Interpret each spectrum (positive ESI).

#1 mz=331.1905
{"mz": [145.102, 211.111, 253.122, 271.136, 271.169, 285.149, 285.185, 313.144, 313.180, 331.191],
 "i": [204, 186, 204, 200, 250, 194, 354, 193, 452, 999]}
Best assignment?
Ion formula C20H27O4+; adduct and structure open. Confidence 0.99. Eluted at 524 s.
Peak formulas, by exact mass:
- m/z 331.191 C20H27O4+ precursor
- m/z 285.185 C19H25O2+ (loss of CH2O2)
- m/z 285.149 C18H21O3+ (loss of C2H6O)
- m/z 253.122 C17H17O2+ (loss of C3H10O2)
- m/z 145.102 C11H13+

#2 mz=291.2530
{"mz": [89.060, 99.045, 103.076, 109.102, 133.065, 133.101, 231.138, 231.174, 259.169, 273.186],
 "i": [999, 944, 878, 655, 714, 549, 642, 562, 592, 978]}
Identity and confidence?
C16H35O4+; most likely C16H34O4 as [M+H]+. No structure assigned. Eluted at 616 s.

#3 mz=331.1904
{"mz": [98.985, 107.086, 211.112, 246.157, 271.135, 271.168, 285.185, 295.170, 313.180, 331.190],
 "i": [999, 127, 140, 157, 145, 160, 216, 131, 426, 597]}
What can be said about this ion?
Ion formula C20H27O4+; adduct and structure open. Confidence 1.00. Eluted at 556 s.
Peak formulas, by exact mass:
- m/z 331.190 C20H27O4+ precursor
- m/z 313.180 C20H25O3+ (loss of H2O)
- m/z 295.170 C20H23O2+ (loss of 2 H2O)
- m/z 285.185 C19H25O2+ (loss of CH2O2)
- m/z 271.135 C17H19O3+ (loss of C3H8O)
- m/z 211.112 C15H15O+
- m/z 107.086 C8H11+

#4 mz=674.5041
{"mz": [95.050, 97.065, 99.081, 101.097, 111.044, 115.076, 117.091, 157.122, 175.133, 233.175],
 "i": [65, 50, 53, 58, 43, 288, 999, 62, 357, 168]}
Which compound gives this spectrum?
[M+NH4]+ of C33H68O12; best candidate, uncertain: PPG (11), CC(O)COC(C)COC(C)COC(C)COC(C)COC(C)COC(C)COC(C)COC(C)COC(C)COC(C)CO. Likely class: Organooxygen compounds. Confidence 0.69. Eluted at 576 s.
Chance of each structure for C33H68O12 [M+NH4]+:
- PPG (11), CC(O)COC(C)COC(C)COC(C)COC(C)COC(C)COC(C)COC(C)COC(C)COC(C)COC(C)CO: 0.69
- something else: 0.31
Peak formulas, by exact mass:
- m/z 233.175 C12H25O4+
- m/z 175.133 C9H19O3+
- m/z 157.122 C9H17O2+
- m/z 117.091 C6H13O2+
- m/z 115.076 C6H11O2+
- m/z 111.044 C6H7O2+
- m/z 101.097 C6H13O+
- m/z 99.081 C6H11O+
- m/z 97.065 C6H9O+
- m/z 95.050 C6H7O+

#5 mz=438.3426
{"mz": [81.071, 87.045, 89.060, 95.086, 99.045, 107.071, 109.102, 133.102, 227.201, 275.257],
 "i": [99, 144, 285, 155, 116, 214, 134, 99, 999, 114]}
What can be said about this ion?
Tentatively CCCCCCCCCCCC(=O)OCCOCCOCCOCCOCCO or a related isomer (C22H44O7, [M+NH4]+). Confidence 0.50. Eluted at 637 s.
Chance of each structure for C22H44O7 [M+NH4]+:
- CCCCCCCCCCCC(=O)OCCOCCOCCOCCOCCO: 0.44
- something else: 0.56
Peak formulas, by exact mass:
- m/z 227.201 C14H27O2+
- m/z 133.102 C10H13+
- m/z 109.102 C8H13+
- m/z 107.071 C4H11O3+
- m/z 99.045 C5H7O2+
- m/z 95.086 C7H11+
- m/z 89.060 C4H9O2+
- m/z 87.045 C4H7O2+
- m/z 81.071 C6H9+

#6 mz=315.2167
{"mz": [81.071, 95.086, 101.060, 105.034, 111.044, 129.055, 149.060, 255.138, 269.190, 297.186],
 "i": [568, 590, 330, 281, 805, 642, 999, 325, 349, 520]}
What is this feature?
C17H31O5+; most likely C17H30O5 as [M+H]+. No structure assigned. This scan alone may not settle the call. Confidence 0.84. Eluted at 597 s.
Peak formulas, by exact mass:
- m/z 149.060 C9H9O2+
- m/z 129.055 C6H9O3+
- m/z 111.044 C6H7O2+
- m/z 105.034 C7H5O+
- m/z 101.060 C5H9O2+
- m/z 95.086 C7H11+
- m/z 81.071 C6H9+

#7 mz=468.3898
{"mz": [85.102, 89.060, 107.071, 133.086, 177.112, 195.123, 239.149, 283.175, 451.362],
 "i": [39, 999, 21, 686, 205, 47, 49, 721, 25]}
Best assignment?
C24H54NO7+; most likely C24H50O7 as [M+NH4]+. No structure assigned. Likely class: Organooxygen compounds. Confidence 0.84. Eluted at 636 s.
Chance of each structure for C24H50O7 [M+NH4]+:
- Hexaethylene glycol monododecyl ether, CCCCCCCCCCCCOCCOCCOCCOCCOCCOCCO: 0.38
- CCCCCCCCCCC(C)OCCOCCOCCOCCOCCOCCO (in silico): 0.05
- something else: 0.57
Peak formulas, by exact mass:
- m/z 283.175 C12H27O7+
- m/z 239.149 C10H23O6+
- m/z 195.123 C8H19O5+

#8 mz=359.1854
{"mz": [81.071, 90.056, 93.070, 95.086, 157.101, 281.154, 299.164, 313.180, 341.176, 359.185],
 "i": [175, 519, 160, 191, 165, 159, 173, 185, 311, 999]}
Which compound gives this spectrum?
Ion formula C21H27O5+; adduct and structure open. Confidence 0.99. Eluted at 520 s.
Peak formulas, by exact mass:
- m/z 359.185 C21H27O5+ precursor
- m/z 341.176 C21H25O4+ (loss of H2O)
- m/z 313.180 C20H25O3+ (loss of CH2O2)
- m/z 299.164 C19H23O3+ (loss of C2H4O2)
- m/z 281.154 C19H21O2+ (loss of C2H6O3)
- m/z 157.101 C12H13+
- m/z 95.086 C7H11+
- m/z 93.070 C7H9+
- m/z 81.071 C6H9+

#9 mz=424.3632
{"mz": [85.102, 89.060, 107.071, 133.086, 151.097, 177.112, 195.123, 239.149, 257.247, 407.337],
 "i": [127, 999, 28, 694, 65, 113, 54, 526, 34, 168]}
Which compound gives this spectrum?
Likely Laureth-5, CCCCCCCCCCCCOCCOCCOCCOCCOCCO or a close isomer (C22H46O6, [M+NH4]+). Likely class: Organooxygen compounds. Confidence 0.81. Eluted at 647 s.
Chance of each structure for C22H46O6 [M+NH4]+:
- Laureth-5, CCCCCCCCCCCCOCCOCCOCCOCCOCCO: 0.81
- something else: 0.19
Peak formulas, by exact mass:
- m/z 407.337 C22H47O6+ (loss of NH3)
- m/z 239.149 C10H23O6+
- m/z 195.123 C8H19O5+
- m/z 151.097 C6H15O4+
- m/z 85.102 C6H13+

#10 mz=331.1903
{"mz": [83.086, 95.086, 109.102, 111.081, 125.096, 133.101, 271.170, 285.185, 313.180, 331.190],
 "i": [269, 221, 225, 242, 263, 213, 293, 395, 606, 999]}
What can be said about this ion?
Ion formula C20H27O4+; adduct and structure open. Confidence 0.99. Eluted at 577 s.
Peak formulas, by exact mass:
- m/z 331.190 C20H27O4+ precursor
- m/z 285.185 C19H25O2+ (loss of CH2O2)
- m/z 271.170 C18H23O2+ (loss of C2H4O2)
- m/z 133.101 C10H13+
- m/z 125.096 C8H13O+
- m/z 111.081 C7H11O+
- m/z 109.102 C8H13+
- m/z 95.086 C7H11+
- m/z 83.086 C6H11+

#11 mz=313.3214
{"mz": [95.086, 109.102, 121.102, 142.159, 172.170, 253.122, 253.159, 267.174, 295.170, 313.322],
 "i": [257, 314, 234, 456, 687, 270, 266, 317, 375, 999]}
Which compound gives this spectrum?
C19H41N2O+; most likely C19H40N2O as [M+H]+. No structure assigned. Eluted at 574 s.

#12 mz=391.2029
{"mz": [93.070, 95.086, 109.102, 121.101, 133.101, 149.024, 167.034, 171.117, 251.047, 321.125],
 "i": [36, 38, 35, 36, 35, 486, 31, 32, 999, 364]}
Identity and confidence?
C22H32O4P+; most likely C22H31O4P as [M+H]+. No structure assigned. Likely class: Organic phosphoric acids and derivatives. Confidence 0.96. Eluted at 635 s.
Chance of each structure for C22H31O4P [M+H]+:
- bis[4-(2-methylbutan-2-yl)phenyl] hydrogen phosphate, CCC(C)(C)c1ccc(OP(=O)(O)Oc2ccc(C(C)(C)CC)cc2)cc1: 0.11
- something else: 0.89
Peak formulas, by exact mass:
- m/z 321.125 C17H22O4P+ (loss of C5H10)
- m/z 251.047 C12H12O4P+

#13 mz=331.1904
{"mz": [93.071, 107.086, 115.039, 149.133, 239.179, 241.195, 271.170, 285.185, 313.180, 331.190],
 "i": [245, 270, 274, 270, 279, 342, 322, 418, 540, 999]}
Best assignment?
Ion formula C20H27O4+; adduct and structure open. Confidence 1.00. Eluted at 594 s.
Peak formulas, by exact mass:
- m/z 331.190 C20H27O4+ precursor
- m/z 285.185 C19H25O2+ (loss of CH2O2)
- m/z 271.170 C18H23O2+ (loss of C2H4O2)
- m/z 241.195 C18H25+ (loss of C2H2O4)
- m/z 149.133 C11H17+
- m/z 115.039 C5H7O3+
- m/z 107.086 C8H11+
- m/z 93.071 C7H9+

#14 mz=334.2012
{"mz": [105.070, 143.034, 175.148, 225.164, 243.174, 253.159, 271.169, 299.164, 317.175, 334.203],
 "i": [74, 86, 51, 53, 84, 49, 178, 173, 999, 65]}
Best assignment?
C19H28NO4+; most likely C19H24O4 as [M+NH4]+. No structure assigned. Eluted at 569 s.

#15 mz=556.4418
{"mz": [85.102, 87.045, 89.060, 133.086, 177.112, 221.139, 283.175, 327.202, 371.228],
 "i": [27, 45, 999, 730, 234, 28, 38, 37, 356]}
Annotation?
Likely Octaethylene glycol monododecyl ether, CCCCCCCCCCCCOCCOCCOCCOCCOCCOCCOCCOCCO or a close isomer (C28H58O9, [M+NH4]+). Likely class: Organooxygen compounds. Confidence 0.74. Eluted at 634 s.
Chance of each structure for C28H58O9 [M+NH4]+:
- Octaethylene glycol monododecyl ether, CCCCCCCCCCCCOCCOCCOCCOCCOCCOCCOCCOCCO: 0.74
- something else: 0.26
Peak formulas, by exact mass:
- m/z 371.228 C16H35O9+
- m/z 177.112 C8H17O4+
- m/z 133.086 C6H13O3+
- m/z 89.060 C4H9O2+
- m/z 87.045 C4H7O2+

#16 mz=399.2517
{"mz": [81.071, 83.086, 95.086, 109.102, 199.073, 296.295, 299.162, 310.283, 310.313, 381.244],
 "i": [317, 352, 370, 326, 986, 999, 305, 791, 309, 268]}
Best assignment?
Ion formula C18H40O7P+; adduct and structure open. This scan alone may not settle the call. Confidence 0.90. Eluted at 636 s.
Peak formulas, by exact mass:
- m/z 299.162 C12H28O6P+
- m/z 199.073 C6H16O5P+
- m/z 109.102 C8H13+
- m/z 95.086 C7H11+
- m/z 83.086 C6H11+
- m/z 81.071 C6H9+

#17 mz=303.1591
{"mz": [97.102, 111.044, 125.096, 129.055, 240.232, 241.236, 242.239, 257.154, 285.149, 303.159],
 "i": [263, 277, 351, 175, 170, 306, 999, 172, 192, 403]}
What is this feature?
Ion formula C18H23O4+; adduct and structure open. This scan alone may not settle the call. Confidence 0.96. Eluted at 526 s.
Peak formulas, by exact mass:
- m/z 303.159 C18H23O4+ precursor
- m/z 285.149 C18H21O3+ (loss of H2O)
- m/z 257.154 C17H21O2+ (loss of CH2O2)
- m/z 129.055 C6H9O3+
- m/z 125.096 C8H13O+
- m/z 111.044 C6H7O2+
- m/z 97.102 C7H13+

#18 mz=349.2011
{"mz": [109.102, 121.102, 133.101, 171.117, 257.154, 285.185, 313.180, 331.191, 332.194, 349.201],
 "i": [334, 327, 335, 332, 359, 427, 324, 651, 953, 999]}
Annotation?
C20H29O5+; most likely C20H28O5 as [M+H]+. No structure assigned. Confidence 0.92. Eluted at 534 s.
Chance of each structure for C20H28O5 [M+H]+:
- Tricholomalide A, C=C1COC2C3C(=O)CC(C(C)C)C3(C)CC3OC(=O)CC3(C)C12O: 0.07
- CC(C)C12C=C3C(O)CC4C5(C)CCC(OC5=O)C4(C)C3(CC1)OO2: 0.04
- something else: 0.89
Peak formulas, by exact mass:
- m/z 349.201 C20H29O5+ precursor
- m/z 331.191 C20H27O4+ (loss of H2O)
- m/z 313.180 C20H25O3+ (loss of 2 H2O)
- m/z 285.185 C19H25O2+ (loss of CH2O2 + H2O)
- m/z 257.154 C17H21O2+ (loss of C3H8O3)
- m/z 171.117 C13H15+
- m/z 133.101 C10H13+
- m/z 121.102 C9H13+
- m/z 109.102 C8H13+

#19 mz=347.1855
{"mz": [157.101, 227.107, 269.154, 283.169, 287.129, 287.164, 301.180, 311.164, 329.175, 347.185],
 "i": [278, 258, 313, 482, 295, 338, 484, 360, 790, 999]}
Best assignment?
Ion formula C20H27O5+; adduct and structure open. Confidence 1.00. Eluted at 522 s.
Peak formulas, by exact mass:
- m/z 347.185 C20H27O5+ precursor
- m/z 311.164 C20H23O3+ (loss of 2 H2O)
- m/z 301.180 C19H25O3+ (loss of CH2O2)
- m/z 287.164 C18H23O3+ (loss of C2H4O2)
- m/z 287.129 C17H19O4+ (loss of C3H8O)
- m/z 283.169 C19H23O2+ (loss of CH2O2 + H2O)
- m/z 269.154 C18H21O2+ (loss of C2H6O3)
- m/z 227.107 C15H15O2+
- m/z 157.101 C12H13+

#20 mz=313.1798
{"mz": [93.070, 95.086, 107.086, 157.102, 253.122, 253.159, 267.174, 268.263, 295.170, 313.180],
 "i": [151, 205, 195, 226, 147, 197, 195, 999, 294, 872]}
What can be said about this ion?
Ion formula C20H25O3+; adduct and structure open. Confidence 1.00. Eluted at 589 s.
Peak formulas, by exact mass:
- m/z 313.180 C20H25O3+ precursor
- m/z 295.170 C20H23O2+ (loss of H2O)
- m/z 267.174 C19H23O+ (loss of CH2O2)
- m/z 253.159 C18H21O+ (loss of C2H4O2)
- m/z 157.102 C12H13+
- m/z 107.086 C8H11+
- m/z 95.086 C7H11+
- m/z 93.070 C7H9+

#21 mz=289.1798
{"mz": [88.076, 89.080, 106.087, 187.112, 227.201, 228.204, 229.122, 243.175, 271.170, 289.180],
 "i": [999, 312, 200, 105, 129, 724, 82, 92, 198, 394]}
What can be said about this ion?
Best ion formula, uncertain: C18H25O3+. Some main peaks are unassigned, so the spectrum may be mixed. Eluted at 549 s.

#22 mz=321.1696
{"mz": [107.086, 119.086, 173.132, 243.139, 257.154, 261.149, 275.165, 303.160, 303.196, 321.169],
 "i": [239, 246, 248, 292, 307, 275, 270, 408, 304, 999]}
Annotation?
C18H25O5+; most likely C18H24O5 as [M+H]+. No structure assigned. Confidence 0.87. Eluted at 519 s.
Peak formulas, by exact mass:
- m/z 321.169 C18H25O5+ precursor
- m/z 303.160 C18H23O4+ (loss of H2O)
- m/z 275.165 C17H23O3+ (loss of CH2O2)
- m/z 261.149 C16H21O3+ (loss of C2H4O2)
- m/z 257.154 C17H21O2+ (loss of CH2O2 + H2O)
- m/z 243.139 C16H19O2+ (loss of C2H6O3)
- m/z 173.132 C13H17+
- m/z 119.086 C9H11+
- m/z 107.086 C8H11+

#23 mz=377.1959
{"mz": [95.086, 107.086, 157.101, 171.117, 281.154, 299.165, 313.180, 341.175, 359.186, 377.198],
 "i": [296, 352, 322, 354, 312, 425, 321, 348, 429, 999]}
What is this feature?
C21H29O6+; most likely C21H28O6 as [M+H]+. No structure assigned. Likely class: Prenol lipids. Confidence 0.89. Eluted at 520 s.
Peak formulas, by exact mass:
- m/z 377.198 C21H29O6+ precursor
- m/z 359.186 C21H27O5+ (loss of H2O)
- m/z 313.180 C20H25O3+ (loss of CH2O2 + H2O)
- m/z 299.165 C19H23O3+ (loss of C2H6O3)
- m/z 281.154 C19H21O2+ (loss of C2H8O4)
- m/z 171.117 C13H15+
- m/z 157.101 C12H13+
- m/z 107.086 C8H11+
- m/z 95.086 C7H11+

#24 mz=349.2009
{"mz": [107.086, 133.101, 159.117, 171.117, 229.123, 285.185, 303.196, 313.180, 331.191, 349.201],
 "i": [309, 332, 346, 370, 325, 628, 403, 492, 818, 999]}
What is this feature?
C20H29O5+; most likely C20H28O5 as [M+H]+. No structure assigned. Confidence 0.84. Eluted at 528 s.
Peak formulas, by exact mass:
- m/z 349.201 C20H29O5+ precursor
- m/z 331.191 C20H27O4+ (loss of H2O)
- m/z 313.180 C20H25O3+ (loss of 2 H2O)
- m/z 303.196 C19H27O3+ (loss of CH2O2)
- m/z 229.123 C15H17O2+
- m/z 171.117 C13H15+
- m/z 159.117 C12H15+
- m/z 133.101 C10H13+
- m/z 107.086 C8H11+

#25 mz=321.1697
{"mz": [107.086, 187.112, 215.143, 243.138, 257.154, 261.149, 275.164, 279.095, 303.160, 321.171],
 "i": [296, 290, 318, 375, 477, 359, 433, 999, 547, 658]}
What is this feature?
C18H25O5+; most likely C18H24O5 as [M+H]+. No structure assigned. Confidence 0.87. Eluted at 505 s.
Peak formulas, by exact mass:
- m/z 321.171 C18H25O5+ precursor
- m/z 303.160 C18H23O4+ (loss of H2O)
- m/z 275.164 C17H23O3+ (loss of CH2O2)
- m/z 261.149 C16H21O3+ (loss of C2H4O2)
- m/z 257.154 C17H21O2+ (loss of CH2O2 + H2O)
- m/z 243.138 C16H19O2+ (loss of C2H6O3)
- m/z 215.143 C15H19O+
- m/z 187.112 C13H15O+
- m/z 107.086 C8H11+

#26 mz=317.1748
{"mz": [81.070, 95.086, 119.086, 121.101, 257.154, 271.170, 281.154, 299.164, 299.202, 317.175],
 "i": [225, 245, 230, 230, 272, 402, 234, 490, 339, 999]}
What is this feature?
C19H25O4+; most likely C19H24O4 as [M+H]+. No structure assigned. Confidence 0.73. Eluted at 571 s.
Peak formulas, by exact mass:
- m/z 317.175 C19H25O4+ precursor
- m/z 299.164 C19H23O3+ (loss of H2O)
- m/z 281.154 C19H21O2+ (loss of 2 H2O)
- m/z 271.170 C18H23O2+ (loss of CH2O2)
- m/z 257.154 C17H21O2+ (loss of C2H4O2)
- m/z 121.101 C9H13+
- m/z 119.086 C9H11+
- m/z 95.086 C7H11+
- m/z 81.070 C6H9+

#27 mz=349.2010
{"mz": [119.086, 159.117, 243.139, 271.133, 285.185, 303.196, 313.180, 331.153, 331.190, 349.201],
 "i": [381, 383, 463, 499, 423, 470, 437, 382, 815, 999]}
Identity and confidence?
Ion formula C20H29O5+; adduct and structure open. Confidence 0.99. Eluted at 507 s.
Peak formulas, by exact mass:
- m/z 349.201 C20H29O5+ precursor
- m/z 313.180 C20H25O3+ (loss of 2 H2O)
- m/z 303.196 C19H27O3+ (loss of CH2O2)
- m/z 285.185 C19H25O2+ (loss of CH2O2 + H2O)
- m/z 271.133 C17H19O3+ (loss of C3H10O2)
- m/z 243.139 C16H19O2+
- m/z 159.117 C12H15+
- m/z 119.086 C9H11+

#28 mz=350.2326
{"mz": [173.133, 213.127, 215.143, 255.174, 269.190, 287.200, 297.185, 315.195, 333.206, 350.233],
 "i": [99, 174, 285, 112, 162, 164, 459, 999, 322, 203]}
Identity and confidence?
C20H32NO4+; most likely C20H28O4 as [M+NH4]+. No structure assigned. Eluted at 570 s.

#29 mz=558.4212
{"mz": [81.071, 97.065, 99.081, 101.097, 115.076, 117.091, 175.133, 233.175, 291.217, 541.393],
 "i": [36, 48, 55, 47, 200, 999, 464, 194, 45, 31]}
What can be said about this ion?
[M+NH4]+ of C27H56O10; best candidate, uncertain: PPG (9), CC(O)COC(C)COC(C)COC(C)COC(C)COC(C)COC(C)COC(C)COC(C)CO. Likely class: Organooxygen compounds. Confidence 0.66. Eluted at 511 s.
Chance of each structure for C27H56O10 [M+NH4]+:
- PPG (9), CC(O)COC(C)COC(C)COC(C)COC(C)COC(C)COC(C)COC(C)COC(C)CO: 0.66
- something else: 0.34
Peak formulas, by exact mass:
- m/z 291.217 C15H31O5+
- m/z 233.175 C12H25O4+
- m/z 175.133 C9H19O3+
- m/z 117.091 C6H13O2+
- m/z 115.076 C6H11O2+
- m/z 101.097 C6H13O+
- m/z 99.081 C6H11O+
- m/z 97.065 C6H9O+

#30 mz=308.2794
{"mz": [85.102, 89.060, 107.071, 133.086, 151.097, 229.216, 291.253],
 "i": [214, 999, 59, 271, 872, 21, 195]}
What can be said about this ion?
Tentatively 2-[2-(2-decoxyethoxy)ethoxy]ethanol, CCCCCCCCCCOCCOCCOCCO or a related isomer (C16H34O4, [M+NH4]+). Likely class: Organooxygen compounds. Confidence 0.56. Eluted at 622 s.
Chance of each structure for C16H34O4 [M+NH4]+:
- 2-[2-(2-decoxyethoxy)ethoxy]ethanol, CCCCCCCCCCOCCOCCOCCO: 0.56
- 2-[2-[2-(8-methylnonoxy)ethoxy]ethoxy]ethanol, CC(C)CCCCCCCOCCOCCOCCO: 0.11
- something else: 0.33
Peak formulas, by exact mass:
- m/z 291.253 C16H35O4+ (loss of NH3)
- m/z 151.097 C6H15O4+
- m/z 107.071 C4H11O3+
- m/z 85.102 C6H13+

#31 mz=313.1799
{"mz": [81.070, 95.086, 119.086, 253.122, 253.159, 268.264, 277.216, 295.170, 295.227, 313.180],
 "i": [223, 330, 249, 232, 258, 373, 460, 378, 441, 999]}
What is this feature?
Ion formula C20H25O3+; adduct and structure open. Confidence 1.00. Eluted at 596 s.
Peak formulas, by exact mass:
- m/z 313.180 C20H25O3+ precursor
- m/z 295.170 C20H23O2+ (loss of H2O)
- m/z 253.159 C18H21O+ (loss of C2H4O2)
- m/z 119.086 C9H11+
- m/z 95.086 C7H11+
- m/z 81.070 C6H9+

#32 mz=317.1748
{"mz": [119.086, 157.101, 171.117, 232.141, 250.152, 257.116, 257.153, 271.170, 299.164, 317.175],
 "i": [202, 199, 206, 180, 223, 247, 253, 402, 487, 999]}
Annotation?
C19H25O4+; most likely C19H24O4 as [M+H]+. No structure assigned. Confidence 0.73. Eluted at 520 s.
Peak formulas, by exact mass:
- m/z 317.175 C19H25O4+ precursor
- m/z 299.164 C19H23O3+ (loss of H2O)
- m/z 271.170 C18H23O2+ (loss of CH2O2)
- m/z 171.117 C13H15+
- m/z 157.101 C12H13+
- m/z 119.086 C9H11+

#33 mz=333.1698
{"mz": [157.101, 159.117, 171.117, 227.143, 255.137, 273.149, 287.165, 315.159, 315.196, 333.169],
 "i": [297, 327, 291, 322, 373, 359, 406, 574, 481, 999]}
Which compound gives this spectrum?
Ion formula C19H25O5+; adduct and structure open. Confidence 1.00. Eluted at 522 s.
Peak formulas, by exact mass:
- m/z 333.169 C19H25O5+ precursor
- m/z 287.165 C18H23O3+ (loss of CH2O2)
- m/z 273.149 C17H21O3+ (loss of C2H4O2)
- m/z 227.143 C16H19O+
- m/z 171.117 C13H15+
- m/z 159.117 C12H15+
- m/z 157.101 C12H13+

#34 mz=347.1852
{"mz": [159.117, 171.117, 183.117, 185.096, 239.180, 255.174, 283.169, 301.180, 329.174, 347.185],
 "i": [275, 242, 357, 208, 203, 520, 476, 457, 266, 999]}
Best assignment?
C20H27O5+; most likely C20H26O5 as [M+H]+. No structure assigned. Confidence 0.88. Eluted at 547 s.
Peak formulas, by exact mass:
- m/z 347.185 C20H27O5+ precursor
- m/z 283.169 C19H23O2+ (loss of CH2O2 + H2O)
- m/z 255.174 C18H23O+ (loss of C2H4O4)
- m/z 239.180 C18H23+
- m/z 185.096 C13H13O+
- m/z 183.117 C14H15+
- m/z 171.117 C13H15+
- m/z 159.117 C12H15+

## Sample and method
Source given for the study: environmental samples
MS platform: Q Exactive
Preparation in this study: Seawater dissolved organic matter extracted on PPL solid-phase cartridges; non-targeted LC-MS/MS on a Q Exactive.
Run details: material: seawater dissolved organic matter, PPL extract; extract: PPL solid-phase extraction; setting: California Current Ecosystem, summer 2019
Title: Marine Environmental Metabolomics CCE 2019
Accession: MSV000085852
